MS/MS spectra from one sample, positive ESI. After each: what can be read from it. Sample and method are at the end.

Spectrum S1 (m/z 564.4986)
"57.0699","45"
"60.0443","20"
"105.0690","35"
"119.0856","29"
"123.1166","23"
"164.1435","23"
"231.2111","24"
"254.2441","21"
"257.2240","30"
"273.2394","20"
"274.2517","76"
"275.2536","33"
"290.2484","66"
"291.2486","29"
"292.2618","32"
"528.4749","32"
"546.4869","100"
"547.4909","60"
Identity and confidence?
A weak lead: Cer 35:3;O3, C35H65NO4, [M+H]+. Retention time: 9.3 min.
Peak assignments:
- 547.4909 = C35H65NO3+•
- 546.4869 = C35H64NO3+ loss of H2O
- 528.4749 = C35H62NO2+ loss of 2 H2O
- 292.2618 = C19H34NO+
- 274.2517 = C19H32N+
- 257.2240 = C19H29+
- 231.2111 = C17H27+
- 164.1435 = C11H18N+
- 123.1166 = C9H15+
- 119.0856 = C9H11+
- 105.0690 = C8H9+
- 60.0443 = C2H6NO+
- 57.0699 = C4H9+

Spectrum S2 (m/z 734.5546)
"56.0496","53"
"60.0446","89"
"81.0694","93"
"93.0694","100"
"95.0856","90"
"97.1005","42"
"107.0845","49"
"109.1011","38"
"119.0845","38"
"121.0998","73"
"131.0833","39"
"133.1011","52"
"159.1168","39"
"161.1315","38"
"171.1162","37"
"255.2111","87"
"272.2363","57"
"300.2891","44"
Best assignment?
Formula candidates: C43H76NO8+ 0.53. The first would be C43H75NO8 as [M+H]+. If C43H76NO8+: peaks explained: 300.2891 C18H38NO2+, 272.2363 C19H30N+, 255.2111 C19H27+, 171.1162 C13H15+, 161.1315 C12H17+, 159.1168 C12H15+, 133.1011 C10H13+, 121.0998 C9H13+, 119.0845 C9H11+, 109.1011 C8H13+, 107.0845 C8H11+, 97.1005 C7H13+, 95.0856 C7H11+, 93.0694 C7H9+, 81.0694 C6H9+, 60.0446 C2H6NO+, 56.0496 C3H6N+. Retention time: 9.4 min.

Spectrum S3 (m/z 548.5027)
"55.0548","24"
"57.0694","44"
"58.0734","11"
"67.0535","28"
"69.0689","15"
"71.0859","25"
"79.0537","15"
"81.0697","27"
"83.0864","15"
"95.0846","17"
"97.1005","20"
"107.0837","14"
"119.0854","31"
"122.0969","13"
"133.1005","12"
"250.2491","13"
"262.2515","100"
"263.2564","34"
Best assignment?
Ion formula probably C35H66NO3+. The call may need more than this one scan. Retention time: 9.7 min.
Peak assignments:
- 262.2515 = C18H32N+
- 133.1005 = C10H13+
- 119.0854 = C9H11+
- 97.1005 = C7H13+
- 95.0846 = C7H11+
- 81.0697 = C6H9+
- 79.0537 = C6H7+
- 71.0859 = C5H11+
- 69.0689 = C5H9+
- 67.0535 = C5H7+
- 57.0694 = C4H9+
- 55.0548 = C4H7+

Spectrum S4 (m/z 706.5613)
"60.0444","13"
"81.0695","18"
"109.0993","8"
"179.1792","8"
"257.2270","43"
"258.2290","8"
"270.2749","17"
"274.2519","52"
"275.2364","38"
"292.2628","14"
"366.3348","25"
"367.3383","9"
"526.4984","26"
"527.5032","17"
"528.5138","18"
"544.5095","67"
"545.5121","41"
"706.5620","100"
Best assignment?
Ion formula probably C42H76NO7+. Retention time: 9.8 min.
Peak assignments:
- 706.5620 = precursor
- 545.5121 = C33H69O5+ loss of C9H7NO2
- 544.5095 = C36H66NO2+ loss of C6H10O5
- 528.5138 = C36H66NO+ loss of C6H10O6
- 527.5032 = C33H67O4+ loss of C9H9NO3
- 526.4984 = C36H64NO+ loss of C6H12O6
- 366.3348 = C23H44NO2+
- 292.2628 = C19H34NO+
- 275.2364 = C19H31O+
- 274.2519 = C19H32N+
- 179.1792 = C13H23+
- 81.0695 = C6H9+

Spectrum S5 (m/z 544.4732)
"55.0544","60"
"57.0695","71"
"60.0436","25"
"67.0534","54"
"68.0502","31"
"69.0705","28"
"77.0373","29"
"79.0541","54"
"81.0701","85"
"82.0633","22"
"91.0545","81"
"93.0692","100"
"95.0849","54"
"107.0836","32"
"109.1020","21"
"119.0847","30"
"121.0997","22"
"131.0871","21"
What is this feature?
Ion formula probably C35H62NO3+. Retention time: 9.8 min.
Peak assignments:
- 121.0997 = C9H13+
- 119.0847 = C9H11+
- 95.0849 = C7H11+
- 93.0692 = C7H9+
- 91.0545 = C7H7+
- 81.0701 = C6H9+
- 79.0541 = C6H7+
- 77.0373 = C6H5+
- 69.0705 = C5H9+
- 67.0534 = C5H7+
- 60.0436 = C2H6NO+
- 57.0695 = C4H9+
- 55.0544 = C4H7+

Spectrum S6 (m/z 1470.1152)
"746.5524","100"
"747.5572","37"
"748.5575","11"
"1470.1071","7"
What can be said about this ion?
Ion formula probably C84H154N2NaO16+. This ion alone may not settle the call. Much of the strong signal is not assigned to this ion. Retention time: 9.8 min.

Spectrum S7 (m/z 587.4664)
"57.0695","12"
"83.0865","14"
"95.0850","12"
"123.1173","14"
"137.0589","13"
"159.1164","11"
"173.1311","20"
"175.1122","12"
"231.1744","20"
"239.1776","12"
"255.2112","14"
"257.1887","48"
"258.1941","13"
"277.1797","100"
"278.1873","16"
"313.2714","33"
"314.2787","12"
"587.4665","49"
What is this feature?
Ion formula probably C37H63O5+. Retention time: 9.9 min.
Peak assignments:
- 587.4665 = precursor
- 313.2714 = C19H37O3+
- 278.1873 = C17H26O3+•
- 277.1797 = C17H25O3+
- 257.1887 = C18H25O+
- 239.1776 = C18H23+
- 231.1744 = C16H23O+
- 173.1311 = C13H17+
- 159.1164 = C12H15+
- 137.0589 = C8H9O2+
- 123.1173 = C9H15+
- 95.0850 = C7H11+
- 57.0695 = C4H9+

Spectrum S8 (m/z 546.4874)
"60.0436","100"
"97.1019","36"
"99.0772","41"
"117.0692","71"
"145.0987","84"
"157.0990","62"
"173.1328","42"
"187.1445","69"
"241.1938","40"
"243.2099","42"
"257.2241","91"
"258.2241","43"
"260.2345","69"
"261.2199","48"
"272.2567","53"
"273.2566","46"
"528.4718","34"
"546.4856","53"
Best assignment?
By mass alone: 117.0692 C9H9+, 60.0436 C2H6NO+. Retention time: 10.2 min.

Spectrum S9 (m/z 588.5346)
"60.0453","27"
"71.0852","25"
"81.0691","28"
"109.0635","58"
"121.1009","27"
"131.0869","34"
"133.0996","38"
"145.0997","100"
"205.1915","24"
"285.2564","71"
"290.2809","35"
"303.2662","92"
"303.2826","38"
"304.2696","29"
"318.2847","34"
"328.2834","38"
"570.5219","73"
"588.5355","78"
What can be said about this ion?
Ion formula probably C38H70NO3+. Retention time: 10.4 min.
Peak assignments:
- 588.5355 = precursor
- 570.5219 = C38H68NO2+ loss of H2O
- 328.2834 = C19H38NO3+
- 303.2662 = C21H35O+
- 285.2564 = C21H33+
- 145.0997 = C11H13+
- 121.1009 = C9H13+
- 109.0635 = C7H9O+
- 81.0691 = C6H9+
- 71.0852 = C5H11+

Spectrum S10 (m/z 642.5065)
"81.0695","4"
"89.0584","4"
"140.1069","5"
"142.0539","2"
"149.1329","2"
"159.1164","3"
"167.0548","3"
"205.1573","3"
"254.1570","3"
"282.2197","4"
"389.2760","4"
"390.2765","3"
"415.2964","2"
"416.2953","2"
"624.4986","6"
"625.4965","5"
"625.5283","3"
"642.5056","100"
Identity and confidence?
By mass alone: 159.1164 C12H15+, 140.1069 C8H14NO+, 81.0695 C6H9+. Retention time: 10.4 min.

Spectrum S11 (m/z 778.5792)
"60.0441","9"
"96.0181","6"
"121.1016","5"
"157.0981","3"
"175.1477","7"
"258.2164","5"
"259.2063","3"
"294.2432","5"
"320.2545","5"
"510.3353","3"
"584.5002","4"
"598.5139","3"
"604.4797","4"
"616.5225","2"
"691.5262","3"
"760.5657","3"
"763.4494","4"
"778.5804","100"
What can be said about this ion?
Neutral losses: H2O to 760.5657, C6H10O5 to 616.5225, C6H12O6 to 598.5139. By mass alone: 96.0181 C3H2N3O+, 60.0441 C2H6NO+. Retention time: 10.6 min.

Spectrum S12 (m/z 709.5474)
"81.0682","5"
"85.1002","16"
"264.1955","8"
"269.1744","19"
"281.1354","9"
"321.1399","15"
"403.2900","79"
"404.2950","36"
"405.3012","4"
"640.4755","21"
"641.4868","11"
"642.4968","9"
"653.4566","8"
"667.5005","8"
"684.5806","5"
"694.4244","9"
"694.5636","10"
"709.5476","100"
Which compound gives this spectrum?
Neutral losses: C3H6 to 667.5005. By mass alone: 85.1002 C6H13+. Retention time: 10.9 min.

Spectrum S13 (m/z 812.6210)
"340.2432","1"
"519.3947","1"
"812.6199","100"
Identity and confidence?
Ion formula probably C44H87NNaO10+. This scan alone may not settle the call. Retention time: 11.2 min.
Peak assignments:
- 812.6199 = precursor
- 340.2432 = C17H35NNaO4+

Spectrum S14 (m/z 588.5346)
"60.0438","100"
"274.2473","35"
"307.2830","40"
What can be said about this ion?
Ion formula probably C38H70NO3+. Class: Sphingolipids. Retention time: 11.6 min.
Peak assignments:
- 60.0438 = C2H6NO+

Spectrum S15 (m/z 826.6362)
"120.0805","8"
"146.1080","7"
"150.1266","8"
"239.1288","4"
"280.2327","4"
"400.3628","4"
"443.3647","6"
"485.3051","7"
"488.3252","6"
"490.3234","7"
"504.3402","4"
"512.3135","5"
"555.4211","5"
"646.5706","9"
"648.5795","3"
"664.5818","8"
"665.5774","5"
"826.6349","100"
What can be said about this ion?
Neutral losses: C6H10O5 to 664.5818, C6H12O6 to 646.5706. By mass alone: 150.1266 C10H16N+, 120.0805 C8H10N+. Possible markers: 120.0805 (phenylalanine immonium). Retention time: 12.0 min.

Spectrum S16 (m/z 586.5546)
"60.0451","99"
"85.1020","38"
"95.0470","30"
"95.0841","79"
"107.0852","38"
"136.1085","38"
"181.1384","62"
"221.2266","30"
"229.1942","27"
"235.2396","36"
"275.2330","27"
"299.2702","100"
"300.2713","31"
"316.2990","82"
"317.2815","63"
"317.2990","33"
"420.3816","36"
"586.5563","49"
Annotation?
By mass alone: 107.0852 C8H11+. Retention time: 12.7 min.

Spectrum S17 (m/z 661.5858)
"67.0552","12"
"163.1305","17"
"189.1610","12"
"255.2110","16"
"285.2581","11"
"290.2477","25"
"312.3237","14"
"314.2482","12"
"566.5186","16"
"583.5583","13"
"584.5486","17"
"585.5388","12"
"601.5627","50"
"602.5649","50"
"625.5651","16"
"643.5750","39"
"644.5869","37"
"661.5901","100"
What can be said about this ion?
Neutral losses: H2O to 643.5750, C2H4O2 to 601.5627. Retention time: 13.1 min.

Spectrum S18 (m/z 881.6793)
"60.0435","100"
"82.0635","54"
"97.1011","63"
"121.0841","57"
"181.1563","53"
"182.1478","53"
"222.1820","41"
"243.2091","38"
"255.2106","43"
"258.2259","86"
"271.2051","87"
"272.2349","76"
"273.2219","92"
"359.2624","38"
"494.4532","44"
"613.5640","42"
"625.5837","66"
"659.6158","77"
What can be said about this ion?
By mass alone: 97.1011 C7H13+, 60.0435 C2H6NO+. Retention time: 13.5 min.

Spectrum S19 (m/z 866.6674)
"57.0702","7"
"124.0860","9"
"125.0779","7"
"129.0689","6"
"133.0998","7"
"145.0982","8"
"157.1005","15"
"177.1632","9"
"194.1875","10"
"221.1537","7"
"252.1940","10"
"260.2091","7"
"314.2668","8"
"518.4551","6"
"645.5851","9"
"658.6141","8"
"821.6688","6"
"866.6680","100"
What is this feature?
By mass alone: 157.1005 C12H13+, 133.0998 C10H13+, 129.0689 C10H9+, 124.0860 C6H10N3+, 57.0702 C4H9+. Retention time: 13.5 min.

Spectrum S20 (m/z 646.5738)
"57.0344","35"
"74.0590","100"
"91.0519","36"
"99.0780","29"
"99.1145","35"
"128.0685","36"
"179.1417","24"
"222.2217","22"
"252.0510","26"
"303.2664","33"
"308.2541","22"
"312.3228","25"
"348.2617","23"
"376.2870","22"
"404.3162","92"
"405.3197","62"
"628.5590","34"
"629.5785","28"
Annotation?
Neutral losses: H2O to 628.5590. By mass alone: 74.0590 C3H8NO+. Retention time: 13.7 min.

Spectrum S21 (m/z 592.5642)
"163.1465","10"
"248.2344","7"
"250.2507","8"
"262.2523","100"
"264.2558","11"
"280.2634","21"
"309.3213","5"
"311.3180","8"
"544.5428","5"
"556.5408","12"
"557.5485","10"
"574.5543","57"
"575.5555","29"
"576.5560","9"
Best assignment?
A weak lead: Cer 38:2;O2, C38H73NO3, [M+H]+. Retention time: 13.8 min.
Peak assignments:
- 574.5543 = C38H72NO2+ loss of H2O
- 557.5485 = C38H71NO+•
- 556.5408 = C38H70NO+ loss of 2 H2O
- 544.5428 = C37H70NO+ loss of CH4O2
- 280.2634 = C18H34NO+
- 262.2523 = C18H32N+
- 250.2507 = C17H32N+
- 163.1465 = C12H19+

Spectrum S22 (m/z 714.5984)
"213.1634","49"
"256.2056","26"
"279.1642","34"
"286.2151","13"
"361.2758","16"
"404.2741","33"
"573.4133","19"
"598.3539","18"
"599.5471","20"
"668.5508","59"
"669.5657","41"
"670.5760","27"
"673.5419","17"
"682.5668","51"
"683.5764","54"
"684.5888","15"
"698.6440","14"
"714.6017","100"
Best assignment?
Neutral losses: CH4O to 682.5668. Formula candidates: C40H80N3O7+ 0.13. Retention time: 13.8 min.

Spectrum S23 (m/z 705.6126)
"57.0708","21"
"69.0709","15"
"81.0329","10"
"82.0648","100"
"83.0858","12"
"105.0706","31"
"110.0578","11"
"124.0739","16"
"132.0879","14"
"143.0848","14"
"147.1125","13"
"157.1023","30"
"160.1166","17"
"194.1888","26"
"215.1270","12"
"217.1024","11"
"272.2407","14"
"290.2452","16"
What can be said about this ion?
By mass alone: 147.1125 C6H15N2O2+, 143.0848 C11H11+, 83.0858 C6H11+, 82.0648 C5H8N+. Retention time: 13.9 min.

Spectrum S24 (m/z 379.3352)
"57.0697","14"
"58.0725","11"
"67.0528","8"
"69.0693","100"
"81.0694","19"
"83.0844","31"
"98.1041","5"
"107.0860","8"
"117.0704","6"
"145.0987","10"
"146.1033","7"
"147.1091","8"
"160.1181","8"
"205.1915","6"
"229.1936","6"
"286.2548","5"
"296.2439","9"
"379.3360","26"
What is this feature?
Ion formula C28H43+; adduct and structure open. Class: Steroids and steroid derivatives. This scan alone may not settle the call. Retention time: 14.0 min.
Possible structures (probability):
- 23% Ergosterol, CC(C)C(C)C=CC(C)C1CCC2C3=CC=C4CC(O)CCC4(C)C3CCC21C as [M+H-H2O]+
- 7% CC(C)C(C)C=CC(C)C1CCC2C3C(O)C=C4CC(O)CCC4(C)C3CCC12C as [M+H-2H2O]+
- 4% CC1=C(C=CC2=CCCC3(C)C2CCC3C(C)C=CC(C)C(C)C)CC(O)CC1 as [M+H-H2O]+
- 3% ergosta-7,22-diene-3beta,6beta-diol, CC(C)C(C)C=CC(C)C1CCC2C3=CC(O)C4CC(O)CCC4(C)C3CCC21C as [M+H-2H2O]+
- 63% other
Peak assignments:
- 379.3360 = precursor
- 229.1936 = C17H25+ loss of C11H18
- 107.0860 = C8H11+
- 83.0844 = C6H11+
- 81.0694 = C6H9+
- 69.0693 = C5H9+
- 57.0697 = C4H9+

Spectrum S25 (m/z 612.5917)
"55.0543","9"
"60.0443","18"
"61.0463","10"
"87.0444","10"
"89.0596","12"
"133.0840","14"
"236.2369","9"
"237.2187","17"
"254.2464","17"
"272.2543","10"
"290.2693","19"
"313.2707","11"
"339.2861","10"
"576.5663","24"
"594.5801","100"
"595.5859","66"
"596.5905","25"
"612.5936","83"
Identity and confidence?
A weak lead: Cer 38:0;O3, C38H77NO4, [M+H]+. Retention time: 14.3 min.
Peak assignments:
- 612.5936 = precursor
- 594.5801 = C38H76NO3+ loss of H2O
- 576.5663 = C38H74NO2+ loss of 2 H2O
- 313.2707 = C19H37O3+
- 290.2693 = C16H36NO3+
- 254.2464 = C16H32NO+
- 236.2369 = C16H30N+
- 87.0444 = C4H7O2+
- 60.0443 = C2H6NO+
- 55.0543 = C4H7+

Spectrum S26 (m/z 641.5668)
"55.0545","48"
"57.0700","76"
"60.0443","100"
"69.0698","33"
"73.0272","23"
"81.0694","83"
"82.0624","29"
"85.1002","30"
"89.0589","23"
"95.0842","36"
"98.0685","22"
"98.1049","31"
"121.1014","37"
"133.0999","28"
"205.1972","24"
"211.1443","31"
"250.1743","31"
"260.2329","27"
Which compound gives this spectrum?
By mass alone: 133.0999 C10H13+, 121.1014 C9H13+, 89.0589 C4H9O2+, 85.1002 C6H13+, 81.0694 C6H9+, 69.0698 C5H9+, 60.0443 C2H6NO+, 57.0700 C4H9+, 55.0545 C4H7+. Possible markers: 89.0589 (polyethylene glycol unit). Retention time: 14.6 min.

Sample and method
Species: Tunicata
MS platform: 6545 Q-TOF LC/MS
Preparation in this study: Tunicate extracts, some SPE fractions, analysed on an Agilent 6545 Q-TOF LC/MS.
Material: tunicate
Method: Agilent 6545 Q-TOF LC/MS
Project: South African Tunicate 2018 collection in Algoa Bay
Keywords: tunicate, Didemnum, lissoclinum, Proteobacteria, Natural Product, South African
